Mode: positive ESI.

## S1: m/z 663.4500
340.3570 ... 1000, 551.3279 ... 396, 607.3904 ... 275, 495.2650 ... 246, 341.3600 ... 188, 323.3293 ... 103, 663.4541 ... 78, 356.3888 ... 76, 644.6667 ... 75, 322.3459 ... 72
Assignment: Tentative composition C42H64O4P+. Eluted at 4139 s.

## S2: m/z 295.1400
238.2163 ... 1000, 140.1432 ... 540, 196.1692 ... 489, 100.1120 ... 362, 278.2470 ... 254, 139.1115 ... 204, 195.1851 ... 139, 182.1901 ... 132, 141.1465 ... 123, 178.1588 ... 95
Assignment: Small ions: 140.1432 C9H18N+, 100.1120 C6H14N+. Eluted at 4893 s.

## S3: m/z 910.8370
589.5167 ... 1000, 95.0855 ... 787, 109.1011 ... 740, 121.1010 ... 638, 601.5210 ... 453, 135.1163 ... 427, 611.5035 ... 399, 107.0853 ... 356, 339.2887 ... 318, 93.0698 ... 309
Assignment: Small ions: 135.1163 C10H15+, 121.1010 C9H13+, 109.1011 C8H13+, 107.0853 C8H11+, 95.0855 C7H11+, 93.0698 C7H9+. Eluted at 4235 s.

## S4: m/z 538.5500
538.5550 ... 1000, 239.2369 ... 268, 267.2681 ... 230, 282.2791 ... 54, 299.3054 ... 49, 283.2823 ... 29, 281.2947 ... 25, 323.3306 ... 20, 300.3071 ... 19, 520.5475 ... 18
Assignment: C35H72NO2+; most likely C35H71NO2 as [M+H]+. No structure assigned. Estimated probability 0.75. Eluted at 3474 s.
Annotated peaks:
239.2369: C16H31O+
267.2681: C18H35O+
282.2791: C18H36NO+
323.3306: C22H43O+
520.5475: C35H70NO+ loss of H2O
538.5550: precursor

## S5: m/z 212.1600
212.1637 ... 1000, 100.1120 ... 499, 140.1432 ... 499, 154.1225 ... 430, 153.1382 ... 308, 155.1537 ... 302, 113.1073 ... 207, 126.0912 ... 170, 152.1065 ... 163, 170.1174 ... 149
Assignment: Small ions: 100.1120 C6H14N+. Eluted at 4814 s.

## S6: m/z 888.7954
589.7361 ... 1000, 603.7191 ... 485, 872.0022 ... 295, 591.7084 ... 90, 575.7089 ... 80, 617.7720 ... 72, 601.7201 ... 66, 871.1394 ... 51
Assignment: Composition C56H106NO6+; not identified further. This scan alone may not settle the call. Eluted at 4265 s.

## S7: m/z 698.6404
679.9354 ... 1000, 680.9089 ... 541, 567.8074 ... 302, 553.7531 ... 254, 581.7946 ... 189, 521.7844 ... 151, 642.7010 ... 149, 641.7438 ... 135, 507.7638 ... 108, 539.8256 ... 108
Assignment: Tentative composition C44H85NNaO3+. This ion alone may not settle the call. Eluted at 3960 s.

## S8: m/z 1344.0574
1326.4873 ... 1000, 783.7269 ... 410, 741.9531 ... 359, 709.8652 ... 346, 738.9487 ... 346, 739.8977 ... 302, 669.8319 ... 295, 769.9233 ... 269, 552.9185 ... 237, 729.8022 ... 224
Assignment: Tentative composition C83H144N2O9P+. Some main peaks are unassigned, so the spectrum may be mixed. Eluted at 4066 s.

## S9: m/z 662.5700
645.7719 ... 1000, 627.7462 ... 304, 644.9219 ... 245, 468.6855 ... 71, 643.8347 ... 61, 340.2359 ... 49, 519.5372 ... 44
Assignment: Composition C41H76NO5+; not identified further. This scan alone may not settle the call. Some main peaks are unassigned, so the spectrum may be mixed. Eluted at 3710 s.

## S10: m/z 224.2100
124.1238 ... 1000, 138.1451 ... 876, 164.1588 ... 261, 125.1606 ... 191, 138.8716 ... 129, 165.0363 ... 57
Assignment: Composition C13H26N3+; not identified further. This scan alone may not settle the call. Some main peaks are unassigned, so the spectrum may be mixed. Eluted at 4577 s.

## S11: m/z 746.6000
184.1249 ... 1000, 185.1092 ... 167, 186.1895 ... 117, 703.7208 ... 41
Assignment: Formula candidates: C42H85NO7P+, score 0.13. Eluted at 3368 s.

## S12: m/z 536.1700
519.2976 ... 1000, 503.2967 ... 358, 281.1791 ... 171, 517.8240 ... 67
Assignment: Likely siloxane background ion. This scan alone may not settle the call. Estimated probability 0.93. Eluted at 5078 s.

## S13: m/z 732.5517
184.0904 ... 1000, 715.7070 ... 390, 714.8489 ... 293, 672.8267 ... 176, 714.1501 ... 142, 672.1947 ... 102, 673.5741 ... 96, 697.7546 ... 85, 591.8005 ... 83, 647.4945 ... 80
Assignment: Tentative composition C40H79NO8P+. Eluted at 5129 s.

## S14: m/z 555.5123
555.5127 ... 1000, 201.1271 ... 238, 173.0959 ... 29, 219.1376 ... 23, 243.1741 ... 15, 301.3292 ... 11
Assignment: Formula candidates: C38H67O2+, score 0.82. If C38H67O2+: fragment formulas: 243.1741 C17H23O+, 219.1376 C14H19O2+, 201.1271 C14H17O+, 173.0959 C12H13O+. Eluted at 3877 s.

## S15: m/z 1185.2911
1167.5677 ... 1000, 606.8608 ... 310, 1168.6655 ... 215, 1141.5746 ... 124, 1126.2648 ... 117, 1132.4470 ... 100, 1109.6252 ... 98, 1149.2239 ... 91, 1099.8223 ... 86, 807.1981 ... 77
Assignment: Tentative composition C54H57O30+. Eluted at 4683 s.

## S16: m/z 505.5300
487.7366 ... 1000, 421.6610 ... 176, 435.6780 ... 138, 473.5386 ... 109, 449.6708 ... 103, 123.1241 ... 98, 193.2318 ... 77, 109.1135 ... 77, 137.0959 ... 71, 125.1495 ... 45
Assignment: Composition C35H69O+; not identified further. This scan alone may not settle the call. Eluted at 3956 s.

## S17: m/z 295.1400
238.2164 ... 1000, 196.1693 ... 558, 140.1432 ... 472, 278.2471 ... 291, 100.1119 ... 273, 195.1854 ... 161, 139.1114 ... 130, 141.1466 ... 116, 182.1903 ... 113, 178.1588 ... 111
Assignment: Small ions: 140.1432 C9H18N+, 100.1119 C6H14N+. Eluted at 5374 s.

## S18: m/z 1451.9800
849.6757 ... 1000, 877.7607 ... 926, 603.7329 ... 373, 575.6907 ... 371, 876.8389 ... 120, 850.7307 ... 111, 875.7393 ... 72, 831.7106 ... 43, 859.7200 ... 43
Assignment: Tentative composition C79H146NaO17P2+. This scan alone may not settle the call. Some main peaks are unassigned, so the spectrum may be mixed. Eluted at 4005 s.

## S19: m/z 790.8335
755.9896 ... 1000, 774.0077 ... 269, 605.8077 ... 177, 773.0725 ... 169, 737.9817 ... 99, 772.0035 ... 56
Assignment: Tentative composition C53H108NO2+. This scan alone may not settle the call. Some main peaks are unassigned, so the spectrum may be mixed. Eluted at 4299 s.

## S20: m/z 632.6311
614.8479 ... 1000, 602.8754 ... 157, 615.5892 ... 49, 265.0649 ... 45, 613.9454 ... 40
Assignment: Composition C42H82NO2+; not identified further. This scan alone may not settle the call. Some main peaks are unassigned, so the spectrum may be mixed. Eluted at 3953 s.

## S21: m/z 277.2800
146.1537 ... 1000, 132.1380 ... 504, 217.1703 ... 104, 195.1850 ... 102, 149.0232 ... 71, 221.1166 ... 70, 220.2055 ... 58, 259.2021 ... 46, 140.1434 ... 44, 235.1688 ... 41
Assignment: No annotation. Eluted at 5268 s.

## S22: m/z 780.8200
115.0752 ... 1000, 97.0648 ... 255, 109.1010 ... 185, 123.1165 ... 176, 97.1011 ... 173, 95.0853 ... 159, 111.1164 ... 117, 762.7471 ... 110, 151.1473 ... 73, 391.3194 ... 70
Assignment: Small ions: 123.1165 C9H15+, 111.1164 C8H15+, 109.1010 C8H13+, 97.1011 C7H13+, 95.0853 C7H11+. Eluted at 4232 s.

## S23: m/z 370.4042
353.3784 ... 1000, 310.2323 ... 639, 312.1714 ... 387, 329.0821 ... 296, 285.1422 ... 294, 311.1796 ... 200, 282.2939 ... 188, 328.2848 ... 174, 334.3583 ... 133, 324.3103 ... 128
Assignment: Tentative composition C24H52NO+. Some main peaks are unassigned, so the spectrum may be mixed. Eluted at 5148 s.

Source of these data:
Species: Homo sapiens
MS platform: LTQ Orbitrap Velos
Treatment: icMERS-CoV infection
Material: primary human airway epithelial cells
Method: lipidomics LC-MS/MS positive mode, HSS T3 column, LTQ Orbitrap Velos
Time: 0 h
Title: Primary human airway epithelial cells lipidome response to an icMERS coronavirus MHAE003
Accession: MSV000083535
